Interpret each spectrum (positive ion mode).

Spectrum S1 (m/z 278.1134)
57.070:4[C4H9+] 70.066:6[C4H8N+] 78.037:7 84.081:5[C5H10N+] 85.029:6[C4H5O2+] 86.097:5[C5H12N+] 102.037:20 113.071:4[C5H9N2O+] 120.044:7[C7H6NO+] 131.064:18 132.048:6 132.081:7[C9H10N+] 141.066:22[C6H9N2O2+] 144.081:5[C10H10N+] 149.024:24[C8H5O3+] 149.075:74 150.055:3[C8H8NO2+] 162.055:5[C9H8NO2+] 176.071:9[C10H10NO2+] 186.092:8[C12H12NO+ loss of CH4N2O3] 202.050:3[C11H8NO3+ loss of C2H8N2O] 230.082:3 232.108:13[C12H14N3O2+ loss of CH2O2] 238.930:6 260.103:78[C13H14N3O3+ loss of H2O] 261.107:12 261.127:22 278.114:100[precursor]
Which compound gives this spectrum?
C13H16N3O4+; most likely C13H15N3O4 as [M+H]+. No structure assigned. A better scan would help confirm this. Observed at 100 s.

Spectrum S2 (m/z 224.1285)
58.066:11[C3H8N+] 60.081:7[C3H10N+] 76.076:3[C3H10NO+] 79.055:9[C6H7+] 87.044:3[C4H7O2+] 91.054:4[C7H7+] 93.070:22[C7H9+] 101.060:6[C5H9O2+] 107.086:4[C8H11+] 113.964:13 119.049:5[C8H7O+] 121.065:17[C8H9O+] 141.959:13 155.070:3[C8H11O3+ loss of C4H7N] 155.975:6 156.983:3 159.969:9 161.060:10[C10H9O2+ loss of C2H9NO] 161.096:3[C11H13O+ loss of CH5NO2] 161.133:6 165.055:34[C9H9O3+ loss of C3H9N] 166.058:4 177.957:4 179.071:17[C10H11O3+ loss of C2H7N] 179.126:3 200.973:6 207.065:3 224.128:100[precursor]
What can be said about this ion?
Tentative composition C12H18NO3+. Observed at 99 s.

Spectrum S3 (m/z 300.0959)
67.055:2[C5H7+] 70.065:31[C4H8N+] 71.069:2 83.984:1 84.081:6[C5H10N+] 86.097:6[C5H12N+] 89.060:4[C4H9O2+] 90.918:2 95.086:1[C7H11+] 105.034:2[C7H5O+] 114.066:5[C4H8N3O+] 116.071:5[C5H10NO2+] 121.065:2[C8H9O+] 133.086:2 140.107:2 141.103:12[C7H13N2O+] 152.046:3[C6H6N3O2+] 162.055:2[C9H8NO2+] 163.076:8[C10H11O2+] 169.097:11[C8H13N2O2+] 171.056:2[C10H7N2O+] 189.157:2 197.129:2 200.196:2 238.183:2 283.109:3 300.096:100[precursor]
What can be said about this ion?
C13H15N3NaO4+; most likely C13H15N3O4 as [M+Na]+. No structure assigned. This ion alone may not settle the call. Observed at 100 s.

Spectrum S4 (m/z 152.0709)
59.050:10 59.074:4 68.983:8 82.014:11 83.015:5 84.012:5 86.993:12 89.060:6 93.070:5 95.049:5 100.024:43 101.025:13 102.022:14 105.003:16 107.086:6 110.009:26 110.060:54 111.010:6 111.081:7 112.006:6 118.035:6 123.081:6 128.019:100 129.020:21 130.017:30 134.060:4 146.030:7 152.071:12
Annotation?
Ion formula C8H10NO2+; adduct and structure open. Much of the strong signal is not assigned to this ion. Observed at 99 s.

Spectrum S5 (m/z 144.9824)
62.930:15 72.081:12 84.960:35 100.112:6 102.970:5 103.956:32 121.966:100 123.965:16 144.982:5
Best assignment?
Likely inorganic or metal-containing ion. Observed at 98 s.

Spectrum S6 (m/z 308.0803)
55.055:8[C4H7+] 70.066:8[C4H8N+] 83.049:5[C5H7O+] 84.081:9[C5H10N+] 86.097:14[C5H12N+] 101.060:5[C5H9O2+] 107.086:5[C8H11+] 130.086:5[C6H12NO2+] 136.112:5[C9H14N+] 138.055:8[C7H8NO2+] 138.092:28[C8H12NO+] 163.076:5[C10H11O2+] 180.102:39[C10H14NO2+] 191.118:6 209.128:7 220.064:5[C8H14NO4S+ loss of C3H4O3] 262.075:100[C10H16NO5S+ loss of CH2O2] 263.078:8 266.186:4 267.883:5 295.945:4
Which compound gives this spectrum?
Tentative composition C11H18NO7S+. This ion alone may not settle the call. Observed at 98 s.

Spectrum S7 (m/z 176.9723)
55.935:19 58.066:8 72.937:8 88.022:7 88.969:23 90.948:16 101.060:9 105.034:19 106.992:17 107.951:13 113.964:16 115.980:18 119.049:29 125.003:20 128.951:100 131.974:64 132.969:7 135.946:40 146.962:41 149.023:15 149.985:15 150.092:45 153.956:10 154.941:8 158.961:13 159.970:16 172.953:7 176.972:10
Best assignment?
Likely inorganic or metal-containing ion. Observed at 97 s.

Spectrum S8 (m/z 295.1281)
84.045:23[C4H6NO+] 85.029:13[C4H5O2+] 101.060:5[C5H9O2+] 120.081:100[C8H10N+] 121.084:11 130.050:8[C5H8NO3+] 136.076:8[C8H10NO+] 149.060:7[C9H9O2+] 152.071:4[C8H10NO2+] 159.065:14[C7H11O4+] 166.087:61[C9H12NO2+] 186.092:8[C12H12NO+] 191.118:40[C11H15N2O+] 196.133:14[C11H18NO2+ loss of C3HNO3] 206.118:8[C12H16NO2+ loss of C2H3NO3] 208.061:5[C10H10NO4+ loss of C4H9NO] 229.071:5 232.097:4[C13H14NO3+ loss of CH5NO2] 232.924:9 250.934:5 254.150:13 260.103:32 261.097:10 261.109:7 267.884:26 278.114:54 285.894:4 295.130:6[precursor]
Best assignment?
Tentatively Glutamylphenylalanine, NC(CCC(=O)NC(Cc1ccccc1)C(=O)O)C(=O)O or a related isomer (C14H18N2O5, [M+H]+). Observed at 98 s.
Chance of each structure for C14H18N2O5 [M+H]+: Glutamylphenylalanine, NC(CCC(=O)NC(Cc1ccccc1)C(=O)O)C(=O)O 0.18; something else 0.82

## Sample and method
Sample origin: Mus musculus
Instrument: Q Exactive
Study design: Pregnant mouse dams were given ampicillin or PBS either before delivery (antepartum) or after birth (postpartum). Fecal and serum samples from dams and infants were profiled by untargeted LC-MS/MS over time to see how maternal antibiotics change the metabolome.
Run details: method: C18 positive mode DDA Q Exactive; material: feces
Dataset: Maternal Infant Mouse Antibiotics
